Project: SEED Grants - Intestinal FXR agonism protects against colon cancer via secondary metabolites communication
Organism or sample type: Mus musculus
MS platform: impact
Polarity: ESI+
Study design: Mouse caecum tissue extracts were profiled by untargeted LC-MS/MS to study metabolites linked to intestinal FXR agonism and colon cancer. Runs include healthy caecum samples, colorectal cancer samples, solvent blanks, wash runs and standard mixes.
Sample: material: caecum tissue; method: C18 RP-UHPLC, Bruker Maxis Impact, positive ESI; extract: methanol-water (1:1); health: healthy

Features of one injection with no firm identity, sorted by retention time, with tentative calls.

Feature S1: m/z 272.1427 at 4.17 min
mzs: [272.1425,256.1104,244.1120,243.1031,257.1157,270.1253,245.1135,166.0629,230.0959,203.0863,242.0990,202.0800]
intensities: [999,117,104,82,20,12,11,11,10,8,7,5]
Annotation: Ion C20H18N+, likely [M+H]+ of C20H17N; structure open. A better scan would help confirm this. (p = 0.72).
Annotated peaks: 272.1425 C20H18N+ precursor; 244.1120 C18H14N+ loss of C2H4; 243.1031 C18H13N+•; 230.0959 C17H12N+ loss of C3H6

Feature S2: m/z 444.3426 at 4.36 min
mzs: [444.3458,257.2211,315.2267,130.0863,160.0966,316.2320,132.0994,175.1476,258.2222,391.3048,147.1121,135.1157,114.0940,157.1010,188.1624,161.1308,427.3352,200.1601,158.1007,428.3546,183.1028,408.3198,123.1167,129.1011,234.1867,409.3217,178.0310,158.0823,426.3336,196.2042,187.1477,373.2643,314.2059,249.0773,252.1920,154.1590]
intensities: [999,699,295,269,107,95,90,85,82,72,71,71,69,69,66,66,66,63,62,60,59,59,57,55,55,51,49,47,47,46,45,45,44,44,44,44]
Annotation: Ranked ion formulas (unconfirmed): C23H46N3O5+ 0.65. Top candidate: [M+H]+ of C23H45N3O5. Assuming C23H46N3O5+: main product ions: 426.3336 C23H44N3O4+, 408.3198 C23H42N3O3+, 315.2267 C16H31N2O4+, 314.2059 C15H28N3O4+, 257.2211 C14H29N2O2+, 252.1920 C10H26N3O4+, 187.1477 C14H19+, 175.1476 C13H19+, 160.0966 C7H14NO3+, 157.1010 C12H13+, 154.1590 C10H20N+, 147.1121 C6H15N2O2+, 135.1157 C10H15+, 130.0863 C6H12NO2+, 129.1011 C6H13N2O+, 123.1167 C9H15+. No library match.

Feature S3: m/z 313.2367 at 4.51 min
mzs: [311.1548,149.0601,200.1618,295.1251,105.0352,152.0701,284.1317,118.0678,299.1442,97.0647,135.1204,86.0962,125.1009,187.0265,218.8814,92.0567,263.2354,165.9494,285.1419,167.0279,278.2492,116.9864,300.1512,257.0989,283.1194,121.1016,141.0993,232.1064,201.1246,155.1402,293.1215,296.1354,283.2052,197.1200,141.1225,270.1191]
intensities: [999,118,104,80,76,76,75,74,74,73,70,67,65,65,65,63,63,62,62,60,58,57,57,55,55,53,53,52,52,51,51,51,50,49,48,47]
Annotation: The ion is C18H33O4+. A better scan would help confirm this. Some main peaks are unassigned, so the spectrum may be mixed.

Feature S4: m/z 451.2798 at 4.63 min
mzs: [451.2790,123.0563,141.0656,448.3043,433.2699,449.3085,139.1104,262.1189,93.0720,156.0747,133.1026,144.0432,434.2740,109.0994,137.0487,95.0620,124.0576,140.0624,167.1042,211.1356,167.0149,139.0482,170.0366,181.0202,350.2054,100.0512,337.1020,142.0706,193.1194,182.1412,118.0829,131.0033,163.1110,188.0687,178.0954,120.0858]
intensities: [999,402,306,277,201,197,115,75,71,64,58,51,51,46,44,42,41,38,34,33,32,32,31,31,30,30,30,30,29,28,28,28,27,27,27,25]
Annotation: Precursor loses H2O to 433.2699. Small ions: 141.0656 C6H9N2O2+. Formula: undetermined. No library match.

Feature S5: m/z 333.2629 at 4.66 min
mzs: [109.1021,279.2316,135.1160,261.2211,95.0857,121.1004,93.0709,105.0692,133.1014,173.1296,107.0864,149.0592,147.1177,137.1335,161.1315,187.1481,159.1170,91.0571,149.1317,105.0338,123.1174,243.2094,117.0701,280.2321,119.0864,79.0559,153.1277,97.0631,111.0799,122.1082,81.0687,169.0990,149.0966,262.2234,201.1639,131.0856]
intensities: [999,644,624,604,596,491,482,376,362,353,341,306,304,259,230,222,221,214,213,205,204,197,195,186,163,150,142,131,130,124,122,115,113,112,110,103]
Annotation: Ion C18H37O5+, likely [M+H]+ of C18H36O5; structure open. (p = 0.94).
Annotated peaks: 279.2316 C18H31O2+ loss of 3 H2O; 261.2211 C18H29O+ loss of H8O4; 243.2094 C18H27+ loss of H10O5; 201.1639 C15H21+; 161.1315 C12H17+; 159.1170 C12H15+; 153.1277 C10H17O+; 149.1317 C11H17+; 149.0966 C10H13O+; 135.1160 C10H15+; 133.1014 C10H13+; 131.0856 C10H11+; 123.1174 C9H15+; 121.1004 C9H13+; 117.0701 C9H9+; 111.0799 C7H11O+; 105.0692 C8H9+; 105.0338 C7H5O+; 95.0857 C7H11+

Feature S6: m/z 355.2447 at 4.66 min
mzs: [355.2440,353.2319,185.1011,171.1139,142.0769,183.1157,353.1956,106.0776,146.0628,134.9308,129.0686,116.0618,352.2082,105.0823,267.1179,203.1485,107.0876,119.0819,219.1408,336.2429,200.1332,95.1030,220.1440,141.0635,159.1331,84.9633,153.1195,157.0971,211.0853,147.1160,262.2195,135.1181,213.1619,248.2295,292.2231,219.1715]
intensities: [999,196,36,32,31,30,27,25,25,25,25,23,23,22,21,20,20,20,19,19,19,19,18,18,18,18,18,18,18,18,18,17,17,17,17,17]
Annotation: The ion is C18H36NaO5+. Another ion of the same compound would help confirm this.

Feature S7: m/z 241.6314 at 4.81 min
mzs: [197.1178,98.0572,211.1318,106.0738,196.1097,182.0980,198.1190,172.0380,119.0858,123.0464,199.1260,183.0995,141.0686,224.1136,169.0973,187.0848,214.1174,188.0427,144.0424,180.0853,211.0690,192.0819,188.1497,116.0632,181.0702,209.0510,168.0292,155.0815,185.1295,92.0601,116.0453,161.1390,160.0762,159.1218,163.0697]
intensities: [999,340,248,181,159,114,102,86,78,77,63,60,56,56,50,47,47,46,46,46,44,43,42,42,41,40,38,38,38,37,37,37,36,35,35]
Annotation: Formula: undetermined. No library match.

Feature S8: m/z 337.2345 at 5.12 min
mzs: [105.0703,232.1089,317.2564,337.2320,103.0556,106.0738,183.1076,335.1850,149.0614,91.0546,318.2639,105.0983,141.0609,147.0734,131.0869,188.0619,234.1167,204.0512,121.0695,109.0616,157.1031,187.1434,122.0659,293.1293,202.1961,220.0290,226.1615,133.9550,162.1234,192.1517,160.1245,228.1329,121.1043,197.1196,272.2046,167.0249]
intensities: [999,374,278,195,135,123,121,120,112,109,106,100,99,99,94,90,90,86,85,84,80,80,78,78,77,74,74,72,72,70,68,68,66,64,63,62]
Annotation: Small ions: 162.1234 C6H16N3O2+, 105.0703 C8H9+, 91.0546 C7H7+. Formula: undetermined. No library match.

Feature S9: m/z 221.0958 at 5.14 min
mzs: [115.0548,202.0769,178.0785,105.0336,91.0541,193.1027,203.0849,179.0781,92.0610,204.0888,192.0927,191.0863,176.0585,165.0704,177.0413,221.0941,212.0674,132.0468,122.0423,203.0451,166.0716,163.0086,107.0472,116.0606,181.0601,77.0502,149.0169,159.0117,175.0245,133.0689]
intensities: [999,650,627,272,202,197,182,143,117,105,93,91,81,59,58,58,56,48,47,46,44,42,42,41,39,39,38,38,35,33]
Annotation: Ion formula probably C16H13O+. This spectrum alone may not be enough to confirm it. (p = 0.76).
Possible structures for C16H12O [M+H]+ (probability): 2,5-diphenylfuran, c1ccc(-c2ccc(-c3ccccc3)o2)cc1, p=10%; 2-benzylidene-3H-inden-1-one, O=C1C(=Cc2ccccc2)Cc2ccccc21, p=7%; 2,4-diphenylfuran, c1ccc(-c2coc(-c3ccccc3)c2)cc1, p=4%; none of these, p=79%
Annotated peaks: 221.0941 C16H13O+ precursor; 203.0849 C16H11+ loss of H2O; 202.0769 C16H10+•; 165.0704 C13H9+ loss of C3H4O; 115.0548 C9H7+; 105.0336 C7H5O+; 92.0610 C7H8+•; 91.0541 C7H7+

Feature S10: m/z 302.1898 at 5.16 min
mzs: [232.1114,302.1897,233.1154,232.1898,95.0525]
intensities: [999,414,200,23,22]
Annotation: Ion formula probably C22H24N+. A better scan would help confirm this. (p = 0.76).
Annotated peaks: 302.1897 C22H24N+ precursor; 232.1114 C17H14N+ loss of C5H10

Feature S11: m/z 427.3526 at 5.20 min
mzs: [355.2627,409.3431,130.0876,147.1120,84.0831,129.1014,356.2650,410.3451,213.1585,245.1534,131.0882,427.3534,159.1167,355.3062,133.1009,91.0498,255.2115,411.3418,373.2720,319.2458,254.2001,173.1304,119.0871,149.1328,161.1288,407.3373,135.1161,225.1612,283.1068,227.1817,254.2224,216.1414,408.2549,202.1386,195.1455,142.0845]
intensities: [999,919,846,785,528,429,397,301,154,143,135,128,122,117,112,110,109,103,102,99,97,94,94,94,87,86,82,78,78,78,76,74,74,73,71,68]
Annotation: Ion formula probably C24H47N2O4+.

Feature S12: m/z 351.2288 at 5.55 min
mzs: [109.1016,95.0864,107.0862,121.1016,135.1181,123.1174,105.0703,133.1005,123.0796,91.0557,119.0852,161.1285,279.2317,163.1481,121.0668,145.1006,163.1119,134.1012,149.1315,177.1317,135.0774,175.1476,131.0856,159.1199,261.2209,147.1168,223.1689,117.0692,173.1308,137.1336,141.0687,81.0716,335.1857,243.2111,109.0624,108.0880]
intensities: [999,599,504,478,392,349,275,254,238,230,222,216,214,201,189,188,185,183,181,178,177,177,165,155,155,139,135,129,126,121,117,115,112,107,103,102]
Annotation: Ion formula probably C22H32NaO2+. (p = 0.66).
Annotated peaks: 279.2317 C18H31O2+ loss of C4HNa; 261.2209 C18H29O+ loss of C4H3NaO; 243.2111 C18H27+; 223.1689 C14H23O2+; 175.1476 C13H19+; 163.1481 C12H19+; 163.1119 C11H15O+; 149.1315 C11H17+; 147.1168 C11H15+; 145.1006 C11H13+; 141.0687 C11H9+; 135.0774 C7H12NaO+; 133.1005 C10H13+; 131.0856 C10H11+; 123.1174 C9H15+; 123.0796 C8H11O+; 121.1016 C9H13+; 119.0852 C9H11+; 117.0692 C9H9+; 109.1016 C8H13+; 109.0624 C5H10NaO+; 107.0862 C8H11+; 105.0703 C8H9+

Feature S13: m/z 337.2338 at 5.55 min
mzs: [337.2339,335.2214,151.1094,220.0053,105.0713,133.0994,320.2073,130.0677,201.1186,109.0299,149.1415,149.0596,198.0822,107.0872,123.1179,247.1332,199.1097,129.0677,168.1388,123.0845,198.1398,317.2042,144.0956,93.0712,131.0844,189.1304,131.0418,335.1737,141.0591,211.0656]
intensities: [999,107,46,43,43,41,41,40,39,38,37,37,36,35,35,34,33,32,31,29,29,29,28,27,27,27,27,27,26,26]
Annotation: Ion formula probably C18H34NaO4+. A better scan would help confirm this.

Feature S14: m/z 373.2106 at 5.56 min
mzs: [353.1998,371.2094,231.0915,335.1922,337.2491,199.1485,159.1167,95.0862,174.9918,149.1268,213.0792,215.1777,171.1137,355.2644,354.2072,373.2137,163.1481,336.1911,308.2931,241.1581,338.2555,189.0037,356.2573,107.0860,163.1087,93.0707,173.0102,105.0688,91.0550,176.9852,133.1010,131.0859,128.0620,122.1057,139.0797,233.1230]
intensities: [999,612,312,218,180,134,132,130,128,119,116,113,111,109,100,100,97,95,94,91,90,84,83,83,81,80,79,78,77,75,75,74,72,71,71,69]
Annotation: Small ions: 163.1481 C12H19+, 159.1167 C12H15+, 133.1010 C10H13+, 131.0859 C10H11+, 107.0860 C8H11+. Formula: undetermined. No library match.

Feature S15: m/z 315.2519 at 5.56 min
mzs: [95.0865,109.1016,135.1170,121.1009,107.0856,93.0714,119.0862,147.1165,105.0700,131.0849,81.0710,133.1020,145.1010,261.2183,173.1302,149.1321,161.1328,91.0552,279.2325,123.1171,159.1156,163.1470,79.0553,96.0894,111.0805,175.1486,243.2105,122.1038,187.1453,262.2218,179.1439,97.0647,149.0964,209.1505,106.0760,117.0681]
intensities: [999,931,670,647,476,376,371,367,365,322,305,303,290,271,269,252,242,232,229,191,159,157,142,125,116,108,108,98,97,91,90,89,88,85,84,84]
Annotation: Ion C18H35O4+, likely [M+H]+ of C18H34O4; structure open. (p = 0.89).
Possible structures for C18H34O4 [M+H]+ (probability): 18-hydroxy-(9,10)-epoxy-octadecanoate, O=C(O)CCCCCCCC1OC1CCCCCCCCO, p=11%; none of these, p=89%
Annotated peaks: 279.2325 C18H31O2+ loss of 2 H2O; 243.2105 C18H27+ loss of H8O4; 163.1470 C12H19+; 161.1328 C12H17+; 149.1321 C11H17+; 149.0964 C10H13O+; 147.1165 C11H15+; 145.1010 C11H13+; 135.1170 C10H15+; 131.0849 C10H11+; 123.1171 C9H15+; 121.1009 C9H13+; 119.0862 C9H11+; 111.0805 C7H11O+; 109.1016 C8H13+; 107.0856 C8H11+; 105.0700 C8H9+; 97.0647 C6H9O+

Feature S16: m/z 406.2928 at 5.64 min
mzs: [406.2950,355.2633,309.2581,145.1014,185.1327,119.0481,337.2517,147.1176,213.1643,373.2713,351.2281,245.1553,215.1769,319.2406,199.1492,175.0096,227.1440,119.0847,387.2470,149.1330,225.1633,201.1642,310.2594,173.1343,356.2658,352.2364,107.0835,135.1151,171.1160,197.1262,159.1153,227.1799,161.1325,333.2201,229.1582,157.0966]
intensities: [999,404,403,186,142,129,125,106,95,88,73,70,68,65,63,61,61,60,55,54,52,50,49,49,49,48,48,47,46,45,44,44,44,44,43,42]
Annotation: Ion formula probably C24H40NO4+.
